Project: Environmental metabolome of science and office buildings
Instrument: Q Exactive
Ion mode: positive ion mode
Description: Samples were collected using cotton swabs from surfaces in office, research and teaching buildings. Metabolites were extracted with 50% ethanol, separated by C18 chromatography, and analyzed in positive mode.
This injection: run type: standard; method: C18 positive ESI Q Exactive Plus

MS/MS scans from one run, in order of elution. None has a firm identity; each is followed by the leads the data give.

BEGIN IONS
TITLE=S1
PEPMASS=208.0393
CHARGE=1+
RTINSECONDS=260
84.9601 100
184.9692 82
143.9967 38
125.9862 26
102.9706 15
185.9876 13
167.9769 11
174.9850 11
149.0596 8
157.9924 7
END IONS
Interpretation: Reads as calcium adduct ion (CaC7H10N3O2+). (p = 0.66)

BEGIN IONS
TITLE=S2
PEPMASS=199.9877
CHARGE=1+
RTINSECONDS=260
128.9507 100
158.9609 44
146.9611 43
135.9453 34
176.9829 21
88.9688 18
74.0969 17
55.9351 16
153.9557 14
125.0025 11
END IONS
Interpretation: Reads as inorganic or metal-containing ion. (p = 0.80)

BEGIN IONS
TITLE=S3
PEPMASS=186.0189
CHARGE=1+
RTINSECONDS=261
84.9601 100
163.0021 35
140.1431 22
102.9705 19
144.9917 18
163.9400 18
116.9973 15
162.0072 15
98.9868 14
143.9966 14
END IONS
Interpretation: Reads as calcium adduct ion (CaC4H8N3O3+). (p = 0.55)

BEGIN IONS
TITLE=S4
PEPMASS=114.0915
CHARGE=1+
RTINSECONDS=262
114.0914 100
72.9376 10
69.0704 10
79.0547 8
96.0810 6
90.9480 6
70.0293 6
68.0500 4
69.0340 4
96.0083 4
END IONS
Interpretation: Ion C6H12NO+, likely [M+H]+ of C6H11NO; structure open. (p = 0.75).
Ranked candidates: Caprolactam, OC1=NCCCCC1 as [M+H]+: 33%; Aminocaproic acid, NCCCCCC(=O)O as [M+H-H2O]+: 4%; not listed: 63%
Peak assignments: 68.0500 C4H6N+ loss of C2H6O; 69.0340 C4H5O+ loss of C2H7N; 69.0704 C5H9+ loss of CH3NO; 70.0293 C3H4NO+ loss of C3H8; 79.0547 C6H7+ loss of H2O + NH3; 96.0810 C6H10N+ loss of H2O; 114.0914 C6H12NO+ (precursor)

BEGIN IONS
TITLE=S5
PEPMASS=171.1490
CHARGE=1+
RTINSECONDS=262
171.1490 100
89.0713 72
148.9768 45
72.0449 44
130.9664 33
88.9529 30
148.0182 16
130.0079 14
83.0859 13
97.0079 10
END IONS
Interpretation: Tentatively 3-Cyclohexyl-1,1-dimethylurea, CN(C)C(=O)NC1CCCCC1 (C9H18N2O, [M+H]+).

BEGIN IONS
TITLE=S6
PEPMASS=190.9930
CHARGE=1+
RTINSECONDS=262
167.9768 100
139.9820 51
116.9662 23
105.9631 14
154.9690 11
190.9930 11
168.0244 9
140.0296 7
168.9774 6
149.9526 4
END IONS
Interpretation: Reads as inorganic or metal-containing ion. (p = 0.80)

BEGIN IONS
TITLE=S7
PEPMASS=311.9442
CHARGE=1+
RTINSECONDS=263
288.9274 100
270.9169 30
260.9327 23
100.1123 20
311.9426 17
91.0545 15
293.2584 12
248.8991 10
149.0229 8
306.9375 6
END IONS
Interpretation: Reads as inorganic or metal-containing ion. This scan alone may not settle the call. (p = 0.78)

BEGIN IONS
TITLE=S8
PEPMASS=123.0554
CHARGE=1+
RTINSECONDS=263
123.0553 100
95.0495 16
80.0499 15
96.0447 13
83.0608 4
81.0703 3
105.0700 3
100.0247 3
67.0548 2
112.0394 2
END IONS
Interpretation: Ion formula C6H7N2O+; adduct and structure open. Likely class: Pyridines and derivatives. (p = 1.00).
Peak assignments: 67.0548 C5H7+ loss of CN2O; 80.0499 C5H6N+ loss of HNCO; 96.0447 C5H6NO+ loss of HCN; 123.0553 C6H7N2O+ (precursor)
